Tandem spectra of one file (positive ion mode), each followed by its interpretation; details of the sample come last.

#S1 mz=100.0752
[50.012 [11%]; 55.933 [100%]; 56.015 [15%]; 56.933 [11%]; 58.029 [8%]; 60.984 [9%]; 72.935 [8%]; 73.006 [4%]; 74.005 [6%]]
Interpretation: Ion formula probably C5H10NO+. This scan alone may not settle the call. Much of the strong signal is not assigned to this ion. RT 0.8 min.

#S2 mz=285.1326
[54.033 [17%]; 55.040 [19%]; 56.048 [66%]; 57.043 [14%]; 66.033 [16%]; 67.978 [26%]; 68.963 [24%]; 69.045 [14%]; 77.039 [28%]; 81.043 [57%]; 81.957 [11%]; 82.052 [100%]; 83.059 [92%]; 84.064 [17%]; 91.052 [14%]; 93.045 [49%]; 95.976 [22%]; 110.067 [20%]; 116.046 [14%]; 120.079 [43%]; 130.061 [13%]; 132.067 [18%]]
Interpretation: Low-mass fragments fit 77.039 C6H5+, 69.045 C3H5N2+, 57.043 C2H5N2+, 56.048 C3H6N+, 54.033 C3H4N+. RT 0.7 min.

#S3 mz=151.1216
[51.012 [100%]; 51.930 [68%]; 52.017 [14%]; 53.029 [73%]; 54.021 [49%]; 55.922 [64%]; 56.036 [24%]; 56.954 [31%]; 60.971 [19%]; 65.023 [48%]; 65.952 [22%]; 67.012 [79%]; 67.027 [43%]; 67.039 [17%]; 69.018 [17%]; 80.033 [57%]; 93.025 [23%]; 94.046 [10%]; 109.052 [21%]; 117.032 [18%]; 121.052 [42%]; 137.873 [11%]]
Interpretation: Ion formula probably C9H15N2+. This scan alone may not settle the call. Much of the strong signal is not assigned to this ion. RT 0.9 min.

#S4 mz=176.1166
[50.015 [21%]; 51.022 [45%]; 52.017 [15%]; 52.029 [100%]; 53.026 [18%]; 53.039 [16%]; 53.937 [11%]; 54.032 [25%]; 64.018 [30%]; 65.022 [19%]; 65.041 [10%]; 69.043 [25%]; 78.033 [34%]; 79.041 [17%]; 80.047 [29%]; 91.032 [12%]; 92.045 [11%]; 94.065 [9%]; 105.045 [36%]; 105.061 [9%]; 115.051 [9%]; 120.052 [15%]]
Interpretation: C10H14N3+; most likely C10H13N3 as [M+H]+. No structure assigned. This scan alone may not settle the call. RT 0.8 min.
Assigned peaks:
  m/z 51.022 C4H3+ (C6H11N3 lost)
  m/z 52.017 C3H2N+ (C7H12N2 lost)
  m/z 53.039 C4H5+ (C6H9N3 lost)
  m/z 54.032 C3H4N+ (C7H10N2 lost)
  m/z 64.018 C4H2N+ (C6H12N2 lost)
  m/z 69.043 C3H5N2+ (C7H9N lost)
  m/z 78.033 C5H4N+ (C5H10N2 lost)
  m/z 94.065 C6H8N+ (C4H6N2 lost)
  m/z 105.045 C6H5N2+ (C4H9N lost)

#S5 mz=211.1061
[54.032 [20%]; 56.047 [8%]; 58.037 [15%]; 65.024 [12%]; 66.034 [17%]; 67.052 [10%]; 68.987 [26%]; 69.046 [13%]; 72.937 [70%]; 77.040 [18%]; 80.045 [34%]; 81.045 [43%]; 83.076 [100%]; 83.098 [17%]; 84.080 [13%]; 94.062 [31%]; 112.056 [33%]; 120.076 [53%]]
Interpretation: Ion formula probably C10H15N2O3+. This scan alone may not settle the call. Much of the strong signal is not assigned to this ion. RT 0.8 min.

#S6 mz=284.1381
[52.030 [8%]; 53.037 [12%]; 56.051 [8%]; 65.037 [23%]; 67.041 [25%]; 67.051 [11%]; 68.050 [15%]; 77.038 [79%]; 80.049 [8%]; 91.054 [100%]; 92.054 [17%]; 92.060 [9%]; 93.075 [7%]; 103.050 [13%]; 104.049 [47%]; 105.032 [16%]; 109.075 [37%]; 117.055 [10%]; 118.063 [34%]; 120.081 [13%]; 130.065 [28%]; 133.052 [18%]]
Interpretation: C16H18N3O2+; most likely C16H17N3O2 as [M+H]+. No structure assigned. RT 0.8 min.
Assigned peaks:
  m/z 53.037 C4H5+
  m/z 65.037 C5H5+
  m/z 68.050 C4H6N+
  m/z 77.038 C6H5+
  m/z 80.049 C5H6N+
  m/z 91.054 C7H7+ (C9H11N3O2 lost)
  m/z 103.050 C3H7N2O2+ (C13H11N lost)
  m/z 104.049 C7H6N+ (C9H12N2O2 lost)
  m/z 105.032 C7H5O+ (C9H13N3O lost)
  m/z 109.075 C6H9N2+ (C10H9NO2 lost)
  m/z 118.063 C8H8N+ (C8H10N2O2 lost)
  m/z 120.081 C8H10N+ (C8H8N2O2 lost)
  m/z 130.065 C9H8N+ (C7H10N2O2 lost)

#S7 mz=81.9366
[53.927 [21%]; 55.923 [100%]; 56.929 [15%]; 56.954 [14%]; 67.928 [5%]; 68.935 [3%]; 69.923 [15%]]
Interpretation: Reads as inorganic or metal-containing ion. RT 0.9 min.

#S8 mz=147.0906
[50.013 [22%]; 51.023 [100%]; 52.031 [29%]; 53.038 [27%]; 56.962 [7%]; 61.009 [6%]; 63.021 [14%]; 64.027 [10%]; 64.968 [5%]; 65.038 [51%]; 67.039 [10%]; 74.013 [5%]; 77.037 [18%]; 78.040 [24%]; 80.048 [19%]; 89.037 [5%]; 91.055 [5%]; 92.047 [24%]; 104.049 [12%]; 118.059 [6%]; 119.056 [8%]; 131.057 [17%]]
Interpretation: C9H11N2+; most likely C9H10N2 as [M+H]+. No structure assigned. RT 0.8 min.
Possible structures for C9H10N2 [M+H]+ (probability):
  Dimethylbenzimidazole, Cc1cc2nc[nH]c2cc1C: 49%
  1,3-Dimethylpyrrolo[1,2-a]pyrazine, Cc1cn2cccc2c(C)n1: 6%
  3,4-Dimethylpyrrolo[1,2-a]pyrazine, Cc1ncc2cccn2c1C: 5%
  not listed: 40%
Assigned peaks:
  m/z 51.023 C4H3+ (C5H8N2 lost)
  m/z 53.038 C4H5+ (C5H6N2 lost)
  m/z 63.021 C5H3+ (C4H8N2 lost)
  m/z 65.038 C5H5+ (C4H6N2 lost)
  m/z 77.037 C6H5+ (C3H6N2 lost)
  m/z 80.048 C5H6N+ (C4H5N lost)
  m/z 89.037 C7H5+ (C2H6N2 lost)
  m/z 91.055 C7H7+ (C2H4N2 lost)
  m/z 104.049 C7H6N+ (C2H5N lost)

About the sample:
Organism or sample type: Antarctic bacteria
MS platform: Agilent QTOF
Preparation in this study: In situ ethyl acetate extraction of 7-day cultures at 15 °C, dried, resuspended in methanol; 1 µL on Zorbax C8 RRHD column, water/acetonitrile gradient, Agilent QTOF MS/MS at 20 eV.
Sample: medium: M2
Project: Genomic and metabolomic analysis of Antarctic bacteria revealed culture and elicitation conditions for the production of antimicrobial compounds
